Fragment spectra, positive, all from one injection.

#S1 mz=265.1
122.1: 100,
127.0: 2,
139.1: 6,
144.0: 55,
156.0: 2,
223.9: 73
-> Tentative composition C12H17N4OS+. This scan alone may not settle the call. Retention time: 73 s.

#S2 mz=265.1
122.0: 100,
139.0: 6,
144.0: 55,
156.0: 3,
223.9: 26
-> Tentative composition C12H17N4OS+. This scan alone may not settle the call. Retention time: 74 s.

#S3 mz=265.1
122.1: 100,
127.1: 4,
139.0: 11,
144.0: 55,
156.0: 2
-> Tentative composition C12H17N4OS+. This scan alone may not settle the call. Retention time: 79 s.

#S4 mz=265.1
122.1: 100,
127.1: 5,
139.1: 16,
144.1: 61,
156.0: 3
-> Tentatively Thiamine, Cc1ncc(C[n+]2csc(CCO)c2C)c(N)n1 (C12H17N4OS, [M]+). This scan alone may not settle the call. Retention time: 80 s.
Possible structures for C12H17N4OS [M]+ (probability): Thiamine, Cc1ncc(C[n+]2csc(CCO)c2C)c(N)n1: 59%; not listed: 41%

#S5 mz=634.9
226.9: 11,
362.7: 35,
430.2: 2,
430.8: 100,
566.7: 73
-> Reads as inorganic or metal-containing ion. Retention time: 80 s.

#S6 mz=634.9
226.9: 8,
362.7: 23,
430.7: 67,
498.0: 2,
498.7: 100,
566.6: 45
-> Reads as inorganic or metal-containing ion. Retention time: 81 s.

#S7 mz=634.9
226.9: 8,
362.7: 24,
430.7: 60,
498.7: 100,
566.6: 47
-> Reads as inorganic or metal-containing ion. Retention time: 82 s.

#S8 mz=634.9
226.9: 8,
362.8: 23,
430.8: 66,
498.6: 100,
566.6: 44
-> Reads as inorganic or metal-containing ion. Retention time: 83 s.

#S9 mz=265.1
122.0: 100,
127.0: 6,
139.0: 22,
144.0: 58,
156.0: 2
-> Tentatively Thiamine, Cc1ncc(C[n+]2csc(CCO)c2C)c(N)n1 (C12H17N4OS, [M]+). This scan alone may not settle the call. Retention time: 85 s.
Possible structures for C12H17N4OS [M]+ (probability): Thiamine, Cc1ncc(C[n+]2csc(CCO)c2C)c(N)n1: 60%; Cc1nc(N)cc(C[n+]2csc(CCO)c2C)n1: 3%; not listed: 37%

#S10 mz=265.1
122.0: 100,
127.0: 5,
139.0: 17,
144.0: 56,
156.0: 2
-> Tentative composition C12H17N4OS+. This scan alone may not settle the call. Retention time: 86 s.

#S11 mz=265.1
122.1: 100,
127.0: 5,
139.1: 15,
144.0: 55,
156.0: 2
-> Tentative composition C12H17N4OS+. This scan alone may not settle the call. Retention time: 87 s.

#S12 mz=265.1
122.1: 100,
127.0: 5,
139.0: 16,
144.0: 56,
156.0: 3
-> Composition C12H17N4OS+; not identified further. This scan alone may not settle the call. Retention time: 88 s.

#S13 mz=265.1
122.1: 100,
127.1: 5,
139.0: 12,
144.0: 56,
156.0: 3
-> Composition C12H17N4OS+; not identified further. This scan alone may not settle the call. Retention time: 89 s.

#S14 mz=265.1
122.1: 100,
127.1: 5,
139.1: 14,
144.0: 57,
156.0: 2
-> Tentative composition C12H17N4OS+. This scan alone may not settle the call. Retention time: 91 s.

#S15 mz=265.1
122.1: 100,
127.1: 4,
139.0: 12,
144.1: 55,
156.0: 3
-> Tentative composition C12H17N4OS+. This scan alone may not settle the call. Retention time: 92 s.

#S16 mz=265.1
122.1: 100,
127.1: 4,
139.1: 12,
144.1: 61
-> Tentative composition C12H17N4OS+. This scan alone may not settle the call. Retention time: 93 s.

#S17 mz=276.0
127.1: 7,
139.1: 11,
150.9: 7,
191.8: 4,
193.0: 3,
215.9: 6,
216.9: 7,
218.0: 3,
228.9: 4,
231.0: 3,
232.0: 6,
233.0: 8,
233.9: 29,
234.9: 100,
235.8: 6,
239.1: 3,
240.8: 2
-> Reads as inorganic or metal-containing ion. Retention time: 168 s.

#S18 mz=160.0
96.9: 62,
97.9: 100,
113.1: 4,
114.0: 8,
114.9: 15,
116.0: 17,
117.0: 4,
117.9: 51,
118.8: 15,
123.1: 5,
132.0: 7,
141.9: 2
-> Reads as inorganic or metal-containing ion. Retention time: 170 s.

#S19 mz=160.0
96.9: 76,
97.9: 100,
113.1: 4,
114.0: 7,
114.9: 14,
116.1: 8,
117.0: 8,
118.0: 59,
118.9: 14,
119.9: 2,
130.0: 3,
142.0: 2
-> Reads as inorganic or metal-containing ion. Retention time: 185 s.

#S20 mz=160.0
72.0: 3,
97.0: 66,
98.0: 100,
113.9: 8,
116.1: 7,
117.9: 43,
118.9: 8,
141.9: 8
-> Reads as inorganic or metal-containing ion. Retention time: 186 s.

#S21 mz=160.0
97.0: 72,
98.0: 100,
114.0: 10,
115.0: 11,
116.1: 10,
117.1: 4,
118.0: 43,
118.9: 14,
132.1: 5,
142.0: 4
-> Reads as inorganic or metal-containing ion. Retention time: 187 s.

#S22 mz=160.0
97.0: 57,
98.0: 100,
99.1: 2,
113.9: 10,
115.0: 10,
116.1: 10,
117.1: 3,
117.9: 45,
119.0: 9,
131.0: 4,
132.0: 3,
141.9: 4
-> Reads as inorganic or metal-containing ion. This scan alone may not settle the call. Retention time: 190 s.

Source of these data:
Sample origin: Thalassiosira pseudonana
MS platform: Thermo Scientific LTQ FT Ultra
Sample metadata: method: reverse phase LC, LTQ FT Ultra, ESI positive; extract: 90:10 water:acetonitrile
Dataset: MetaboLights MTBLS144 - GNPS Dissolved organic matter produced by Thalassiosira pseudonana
Tags: Thalassiosira pseudonana
Repository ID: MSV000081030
